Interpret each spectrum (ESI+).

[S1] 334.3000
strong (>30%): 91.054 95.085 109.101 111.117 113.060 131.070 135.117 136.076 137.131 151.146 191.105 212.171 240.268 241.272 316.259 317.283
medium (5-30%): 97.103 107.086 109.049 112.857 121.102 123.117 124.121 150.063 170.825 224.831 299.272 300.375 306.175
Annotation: Small ions: 123.117 C9H15+, 121.102 C9H13+, 111.117 C8H15+, 109.101 C8H13+, 107.086 C8H11+, 95.085 C7H11+, 91.054 C7H7+. Often a marker: 91.054 (benzyl or tropylium); isomers are possible. RT = 19.0 min

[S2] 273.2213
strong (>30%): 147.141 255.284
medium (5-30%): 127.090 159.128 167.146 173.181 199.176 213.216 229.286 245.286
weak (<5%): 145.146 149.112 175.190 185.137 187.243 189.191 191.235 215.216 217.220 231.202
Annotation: The ion is C19H29O+. A better scan would help confirm this. Much of the strong signal is not assigned to this ion. RT = 19.0 min

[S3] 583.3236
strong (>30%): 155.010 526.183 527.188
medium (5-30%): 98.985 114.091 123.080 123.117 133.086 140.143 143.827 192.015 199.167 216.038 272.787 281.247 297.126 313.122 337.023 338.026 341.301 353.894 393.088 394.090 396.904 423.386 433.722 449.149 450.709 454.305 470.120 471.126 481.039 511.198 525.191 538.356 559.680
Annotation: Small ions: 140.143 C9H18N+, 123.117 C9H15+. RT = 19.2 min

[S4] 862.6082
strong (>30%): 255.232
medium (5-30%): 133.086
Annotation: [M+NH4]+ of C42H84O16; probably CCCCCCCCCCCCCC(=O)OCCOCCOCCOCCOCCOCCOCCOCCOCCOCCOCCOCCOCCOCCO or a near isomer. RT = 19.2 min.
Fragment ions: 133.086 = C6H13O3+; 255.232 = C16H31O2+
Candidates for C42H84O16 [M+NH4]+, with the chance of each: CCCCCCCCCCCCCC(=O)OCCOCCOCCOCCOCCOCCOCCOCCOCCOCCOCCOCCOCCOCCO (76%); not listed (24%)

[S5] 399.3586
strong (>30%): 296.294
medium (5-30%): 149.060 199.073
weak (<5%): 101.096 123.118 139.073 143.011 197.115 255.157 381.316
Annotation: [M+H]+ of C23H46N2O3; probably pendecamaine, CCCCCCCCCCCCCCCC(=O)NCCC[N+](C)(C)CC(=O)[O-] or a near isomer. RT = 19.2 min.
Fragment ions: 149.060 = C9H9O2+; 296.294 = C19H38NO+
Candidates for C23H46N2O3 [M+H]+, with the chance of each: pendecamaine, CCCCCCCCCCCCCCCC(=O)NCCC[N+](C)(C)CC(=O)[O-] (80%); not listed (20%)

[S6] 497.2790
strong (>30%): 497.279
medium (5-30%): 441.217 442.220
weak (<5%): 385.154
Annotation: Likely formula C28H43O4P ([M+Na]+, ion C28H43NaO4P+). Another ion of the same compound would help confirm this. RT = 19.3 min.
Fragment ions: 441.217 = C24H35NaO4P+; 497.279 = C28H43NaO4P+ (precursor)

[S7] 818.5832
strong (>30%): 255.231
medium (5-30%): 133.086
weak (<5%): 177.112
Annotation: [M+NH4]+ of C40H80O15; probably CCCCCCCCCCCCCC(=O)OCCOCCOCCOCCOCCOCCOCCOCCOCCOCCOCCOCCOCCO or a near isomer. RT = 19.4 min.
Fragment ions: 133.086 = C6H13O3+; 255.231 = C16H31O2+
Candidates for C40H80O15 [M+NH4]+, with the chance of each: CCCCCCCCCCCCCC(=O)OCCOCCOCCOCCOCCOCCOCCOCCOCCOCCOCCOCCOCCO (77%); not listed (23%)

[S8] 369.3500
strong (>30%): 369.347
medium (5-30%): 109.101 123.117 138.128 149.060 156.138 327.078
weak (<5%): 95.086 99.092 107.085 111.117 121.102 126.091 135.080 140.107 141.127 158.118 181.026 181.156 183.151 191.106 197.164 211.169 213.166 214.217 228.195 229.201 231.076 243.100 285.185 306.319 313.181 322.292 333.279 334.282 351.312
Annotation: Small ions: 158.118 C8H16NO2+, 138.128 C9H16N+, 123.117 C9H15+, 121.102 C9H13+, 111.117 C8H15+, 109.101 C8H13+, 107.085 C8H11+, 99.092 C5H11N2+, 95.086 C7H11+. RT = 19.4 min

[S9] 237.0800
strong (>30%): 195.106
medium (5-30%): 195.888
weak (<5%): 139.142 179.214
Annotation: Best ion formula, uncertain: C10H13N4OS+. Much of the strong signal is not assigned to this ion. RT = 19.5 min

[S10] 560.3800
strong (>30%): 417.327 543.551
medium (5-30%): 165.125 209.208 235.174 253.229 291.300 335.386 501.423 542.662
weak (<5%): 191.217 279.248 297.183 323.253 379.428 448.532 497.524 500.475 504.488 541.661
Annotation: Best ion formula, uncertain: C29H54NO9+. A better scan would help confirm this. Much of the strong signal is not assigned to this ion. RT = 19.5 min

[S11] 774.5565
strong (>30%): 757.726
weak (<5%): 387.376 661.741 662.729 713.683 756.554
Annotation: The ion is C38H80NO14+. A better scan would help confirm this. Much of the strong signal is not assigned to this ion. RT = 19.6 min

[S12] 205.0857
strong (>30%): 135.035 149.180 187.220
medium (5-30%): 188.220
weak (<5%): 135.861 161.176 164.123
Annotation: The ion is C12H13O3+. A better scan would help confirm this. Much of the strong signal is not assigned to this ion. RT = 19.6 min

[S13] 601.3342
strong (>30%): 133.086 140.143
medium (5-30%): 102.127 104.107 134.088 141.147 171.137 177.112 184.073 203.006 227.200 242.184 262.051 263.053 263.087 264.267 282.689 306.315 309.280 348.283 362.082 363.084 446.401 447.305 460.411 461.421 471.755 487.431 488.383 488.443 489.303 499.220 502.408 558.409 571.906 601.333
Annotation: Small ions: 140.143 C9H18N+, 104.107 C5H14NO+, 102.127 C6H16N+. Often a marker: 104.107 (choline); isomers are possible. RT = 19.7 min

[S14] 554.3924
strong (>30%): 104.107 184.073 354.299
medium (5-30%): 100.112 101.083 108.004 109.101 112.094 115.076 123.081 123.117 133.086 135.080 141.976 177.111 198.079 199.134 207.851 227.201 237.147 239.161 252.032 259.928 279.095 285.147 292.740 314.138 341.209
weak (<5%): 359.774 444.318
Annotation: Small ions: 133.086 C6H13O3+, 123.117 C9H15+, 123.081 C8H11O+, 115.076 C6H11O2+, 109.101 C8H13+, 104.107 C5H14NO+, 100.112 C6H14N+. Often a marker: 104.107 (choline); isomers are possible. RT = 19.8 min

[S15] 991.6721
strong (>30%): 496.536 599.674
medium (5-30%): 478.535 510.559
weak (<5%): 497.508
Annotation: The ion is C48H101N2O14P2+. A better scan would help confirm this. RT = 19.9 min.
Fragment ions: 478.535 = C33H68N+; 510.559 = C34H72NO+

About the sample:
Organism or sample type: Homo sapiens
Acquired on: LTQ Orbitrap Velos
Preparation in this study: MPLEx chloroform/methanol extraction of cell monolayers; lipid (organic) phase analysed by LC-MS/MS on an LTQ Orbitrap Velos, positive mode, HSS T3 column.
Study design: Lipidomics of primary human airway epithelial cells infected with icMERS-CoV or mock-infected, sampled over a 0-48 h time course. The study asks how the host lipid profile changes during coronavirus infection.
Material: primary human airway epithelial cells
Treatment: icMERS-CoV infection
Method: lipidomics LC-MS/MS positive mode, HSS T3 column, LTQ Orbitrap Velos
Time: 48 h
Project: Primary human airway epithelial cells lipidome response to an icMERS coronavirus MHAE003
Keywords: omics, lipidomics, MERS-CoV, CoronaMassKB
